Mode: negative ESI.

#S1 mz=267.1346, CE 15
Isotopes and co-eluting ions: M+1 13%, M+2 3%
79.947 24; 84.047 8; 94.039 7;
96.046 19 = C5H6NO- loss of C8H13NO3; 97.069 11; 106.907 6;
109.041 26 = C5H5N2O- loss of C8H14O3; 111.080 12 = C7H11O- loss of C6H8N2O3; 127.052 100 = C5H7N2O2- loss of C8H12O2;
128.037 54 = C5H6NO3- loss of C8H13NO; 129.037 12; 132.084 8;
145.062 68 = C5H9N2O3- loss of C8H10O; 146.064 28; 148.052 8;
161.095 9; 169.067 8 = C12H9O- loss of CH10N2O3; 176.052 8;
178.088 8 = C10H12NO2- loss of C3H7NO2; 183.103 21 = C10H15O3- loss of C3H4N2O; 187.078 6 = C12H11O2- loss of CH8N2O2;
188.068 18; 193.976 8; 201.113 8 = C10H17O4- loss of C3H2N2;
207.810 8; 207.873 7; 211.037 7;
212.054 6; 227.165 8; 231.035 29;
237.049 9; 251.133 7
What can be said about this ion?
Best ion formula, uncertain: C13H19N2O4-. Likely class: Carboxylic acids and derivatives. RT = 3.4 min

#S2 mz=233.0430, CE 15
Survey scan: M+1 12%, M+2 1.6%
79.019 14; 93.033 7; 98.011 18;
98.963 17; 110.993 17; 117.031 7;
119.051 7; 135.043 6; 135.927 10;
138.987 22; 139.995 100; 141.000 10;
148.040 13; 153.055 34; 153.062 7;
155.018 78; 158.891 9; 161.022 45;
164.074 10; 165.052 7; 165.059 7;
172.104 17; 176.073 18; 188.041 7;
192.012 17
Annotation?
Best ion formula, uncertain: C10H10NaO5-. Another ion of the same compound would help confirm this. Much of the strong signal is not assigned to this ion. RT = 3.5 min

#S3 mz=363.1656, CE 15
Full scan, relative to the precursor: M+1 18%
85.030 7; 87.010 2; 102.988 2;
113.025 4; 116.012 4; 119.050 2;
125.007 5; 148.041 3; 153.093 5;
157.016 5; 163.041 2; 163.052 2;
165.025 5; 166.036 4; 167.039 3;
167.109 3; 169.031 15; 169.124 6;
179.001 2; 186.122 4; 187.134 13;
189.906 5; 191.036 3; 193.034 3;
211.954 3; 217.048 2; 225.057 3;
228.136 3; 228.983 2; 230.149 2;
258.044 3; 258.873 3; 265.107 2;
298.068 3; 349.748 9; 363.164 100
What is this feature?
Best ion formula, uncertain: C16H27O9-. RT = 3.5 min

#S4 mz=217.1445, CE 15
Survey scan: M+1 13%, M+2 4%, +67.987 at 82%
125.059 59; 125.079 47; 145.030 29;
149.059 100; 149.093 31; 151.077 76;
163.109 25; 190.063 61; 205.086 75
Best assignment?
Best ion formula, uncertain: C11H21O4-. Much of the strong signal is not assigned to this ion. RT = 3.5 min

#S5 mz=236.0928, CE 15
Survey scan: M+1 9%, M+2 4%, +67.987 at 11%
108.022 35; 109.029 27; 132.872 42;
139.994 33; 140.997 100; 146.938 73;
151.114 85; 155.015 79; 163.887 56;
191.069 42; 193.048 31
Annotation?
Ion formula C12H14NO4-; adduct and structure open. A better scan would help confirm this. Much of the strong signal is not assigned to this ion. RT = 3.5 min

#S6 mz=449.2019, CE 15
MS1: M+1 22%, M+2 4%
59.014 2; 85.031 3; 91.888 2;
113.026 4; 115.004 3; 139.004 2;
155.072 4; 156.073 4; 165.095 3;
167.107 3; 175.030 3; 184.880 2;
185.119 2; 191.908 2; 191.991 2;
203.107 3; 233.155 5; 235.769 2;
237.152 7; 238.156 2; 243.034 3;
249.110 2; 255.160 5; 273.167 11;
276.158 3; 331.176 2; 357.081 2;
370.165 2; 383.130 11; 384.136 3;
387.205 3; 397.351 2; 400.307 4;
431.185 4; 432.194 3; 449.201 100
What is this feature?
Best ion formula, uncertain: C20H33O11-. RT = 3.6 min

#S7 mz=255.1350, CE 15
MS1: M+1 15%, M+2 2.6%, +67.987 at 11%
84.065 19; 106.044 8; 109.040 9 = C5H5N2O- loss of C7H14O3;
109.065 9 = C7H9O- loss of C5H10N2O3; 114.054 11; 122.038 25;
127.051 8 = C5H7N2O2- loss of C7H12O2; 132.085 12; 135.006 7;
135.075 14; 145.061 100 = C5H9N2O3- loss of C7H10O; 146.063 13;
146.069 7; 148.073 8; 149.061 11 = C9H9O2- loss of C3H10N2O2;
149.904 10; 149.908 5; 164.944 9;
176.107 12 = C11H14NO- loss of CH5NO3; 180.987 8; 186.931 6;
186.938 11; 193.125 13; 194.126 12;
196.038 8; 196.049 8; 211.131 15;
219.065 7; 230.292 12
What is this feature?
Best ion formula, uncertain: C12H19N2O4-. The call may need more than this one scan. RT = 3.6 min.
Structure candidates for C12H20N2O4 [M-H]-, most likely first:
5-amino-2-(hept-2-enoylamino)-5-oxopentanoic acid, CCCCC=CC(=O)NC(CCC(N)=O)C(=O)O (in silico): 0.08
N(2)-[(2E)-3-methylhex-2-enoyl]-glutamine, CCCC(C)=CC(=O)NC(CCC(N)=O)C(=O)O: 0.05
other: 0.87

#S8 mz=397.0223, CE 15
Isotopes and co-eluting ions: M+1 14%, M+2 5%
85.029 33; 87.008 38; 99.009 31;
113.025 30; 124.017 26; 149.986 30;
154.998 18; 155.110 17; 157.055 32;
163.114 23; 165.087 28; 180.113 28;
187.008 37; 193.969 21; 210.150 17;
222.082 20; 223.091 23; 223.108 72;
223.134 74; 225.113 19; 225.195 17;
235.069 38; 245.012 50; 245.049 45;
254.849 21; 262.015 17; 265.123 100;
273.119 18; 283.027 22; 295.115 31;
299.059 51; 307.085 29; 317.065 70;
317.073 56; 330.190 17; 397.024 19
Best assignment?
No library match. Formula: undetermined. Precursor loses SO3 to 317.065. RT = 3.6 min

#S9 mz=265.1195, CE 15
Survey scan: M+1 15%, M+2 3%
69.035 9 = C4H5O- loss of C9H12N2O3; 72.900 6; 93.951 8;
94.030 47 = C5H4NO- loss of C8H13NO3; 95.032 6; 96.963 14;
101.070 7; 108.058 6; 123.081 11 = C8H11O- loss of C5H6N2O3;
127.049 10; 128.075 5; 132.909 7;
142.967 18; 147.989 5; 149.908 7;
150.062 6; 164.081 8; 174.061 6;
175.074 12; 178.979 6; 179.003 7;
209.852 6; 210.855 8; 211.048 6;
221.060 7; 223.028 14; 223.042 5;
223.108 100 = C11H15N2O3- loss of C2H2O; 224.099 7; 225.152 7;
247.096 12; 249.115 6; 265.120 28 = precursor
What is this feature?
Likely formula C13H18N2O4 ([M-H]-, ion C13H17N2O4-). A better scan would help confirm this. RT = 3.6 min.
Structure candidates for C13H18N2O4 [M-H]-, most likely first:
CC(=O)NC(CCCCn1cccc1C=O)C(=O)O (in silico): 0.17
CC(=O)NC(CCCCn1ccccc1=O)C(=O)O (in silico): 0.03
other: 0.80

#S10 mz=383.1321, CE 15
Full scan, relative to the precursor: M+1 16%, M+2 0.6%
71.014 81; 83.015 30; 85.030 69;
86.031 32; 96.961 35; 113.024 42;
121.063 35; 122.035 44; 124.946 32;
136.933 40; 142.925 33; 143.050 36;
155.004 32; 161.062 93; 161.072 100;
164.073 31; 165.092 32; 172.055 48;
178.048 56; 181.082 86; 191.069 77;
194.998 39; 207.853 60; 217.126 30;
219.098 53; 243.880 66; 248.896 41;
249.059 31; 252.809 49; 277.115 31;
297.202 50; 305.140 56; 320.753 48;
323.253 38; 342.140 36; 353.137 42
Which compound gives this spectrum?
Best ion formula, uncertain: C16H24NaO9-. Another ion of the same compound would help confirm this. Much of the strong signal is not assigned to this ion. RT = 3.6 min

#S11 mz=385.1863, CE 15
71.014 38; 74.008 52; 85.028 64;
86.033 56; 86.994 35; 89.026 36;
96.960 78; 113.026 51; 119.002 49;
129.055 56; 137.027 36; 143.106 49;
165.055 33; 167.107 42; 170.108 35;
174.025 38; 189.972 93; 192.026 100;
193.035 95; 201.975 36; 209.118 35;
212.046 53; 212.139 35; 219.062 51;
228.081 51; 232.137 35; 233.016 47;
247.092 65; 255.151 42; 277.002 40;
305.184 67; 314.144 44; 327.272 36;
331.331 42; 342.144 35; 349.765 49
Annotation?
Best ion formula, uncertain: C19H29O8-. A better scan would help confirm this. The spectrum may be mixed. RT = 3.7 min

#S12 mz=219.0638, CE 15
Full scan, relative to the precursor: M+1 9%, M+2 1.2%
79.059 3; 99.900 2; 103.053 6;
110.034 3; 123.045 2; 124.000 4;
125.058 2; 127.076 3; 145.026 1;
147.042 100 = C7H8NaO2- loss of C3H4O2; 148.019 1; 148.046 7;
149.057 1; 151.077 1; 165.054 11 = C7H10NaO3- loss of C3H2O;
165.793 1; 175.061 1; 195.146 1;
219.065 15 = precursor
Which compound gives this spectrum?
Likely formula C10H14O4 ([M+Na-2H]-, ion C10H12NaO4-). Another ion of the same compound would help confirm this. RT = 3.7 min

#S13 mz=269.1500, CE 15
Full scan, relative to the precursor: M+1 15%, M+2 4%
59.012 7; 62.963 14; 83.058 7;
101.070 12; 104.026 14; 109.042 30 = C5H5N2O- loss of C8H16O3;
122.039 27; 126.962 7; 127.051 54 = C5H7N2O2- loss of C8H14O2;
128.036 10 = C5H6NO3- loss of C8H15NO; 128.071 9 = C6H10NO2- loss of C7H11NO2; 133.028 14;
140.108 48 = C8H14NO- loss of C5H7NO3; 141.088 14; 145.063 69 = C5H9N2O3- loss of C8H12O;
145.097 10 = C6H13N2O2- loss of C7H8O2; 153.126 11; 163.076 9 = C10H11O2- loss of C3H10N2O2;
172.052 12; 173.062 9 = C11H9O2- loss of C2H12N2O2; 174.186 15;
180.060 7; 189.056 9; 190.076 10;
191.075 11; 204.067 7; 207.152 100 = C12H19N2O- loss of CH2O3;
208.159 27; 208.868 10; 211.132 14;
213.060 7; 225.159 7 = C12H21N2O2- loss of CO2; 252.031 8;
253.094 9; 260.838 8; 269.152 17 = precursor
Which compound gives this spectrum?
Likely formula C13H22N2O4 ([M-H]-, ion C13H21N2O4-). Likely class: Carboxylic acids and derivatives. A better scan would help confirm this. RT = 3.7 min

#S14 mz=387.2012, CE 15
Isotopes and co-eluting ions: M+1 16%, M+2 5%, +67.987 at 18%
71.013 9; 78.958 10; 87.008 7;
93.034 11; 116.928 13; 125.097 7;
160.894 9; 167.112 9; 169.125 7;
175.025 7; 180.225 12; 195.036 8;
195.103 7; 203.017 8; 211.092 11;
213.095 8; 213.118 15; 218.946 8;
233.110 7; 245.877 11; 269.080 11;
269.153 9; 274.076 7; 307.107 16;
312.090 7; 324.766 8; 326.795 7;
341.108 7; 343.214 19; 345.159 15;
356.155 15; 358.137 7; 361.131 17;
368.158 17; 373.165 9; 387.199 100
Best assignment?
Best ion formula, uncertain: C19H31O8-. A better scan would help confirm this. RT = 3.8 min

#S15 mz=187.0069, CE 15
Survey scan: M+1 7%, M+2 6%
107.051 100 = C7H7O- loss of SO3; 111.083 47; 140.108 30;
142.094 17; 147.045 15; 155.990 16;
187.008 23 = precursor
Annotation?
Likely formula C7H8O4S ([M-H]-, ion C7H7O4S-). RT = 3.8 min.
Structure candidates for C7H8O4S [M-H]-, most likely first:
p-Cresol sulfate, Cc1ccc(OS(=O)(=O)O)cc1: 0.45
o-cresol sulfate, Cc1ccccc1OS(=O)(=O)O: 0.06
other: 0.49

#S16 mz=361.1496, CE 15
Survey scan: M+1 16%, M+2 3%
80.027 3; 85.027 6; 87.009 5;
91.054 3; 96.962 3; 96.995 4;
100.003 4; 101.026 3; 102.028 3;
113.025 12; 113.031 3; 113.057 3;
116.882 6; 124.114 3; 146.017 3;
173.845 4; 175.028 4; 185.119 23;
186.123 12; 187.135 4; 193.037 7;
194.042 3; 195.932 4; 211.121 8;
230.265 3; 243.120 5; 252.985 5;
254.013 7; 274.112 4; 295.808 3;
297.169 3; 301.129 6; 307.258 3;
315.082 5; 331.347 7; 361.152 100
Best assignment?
Best ion formula, uncertain: C16H25O9-. RT = 3.8 min

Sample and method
Instrument: Waters SYNAPT G2-S
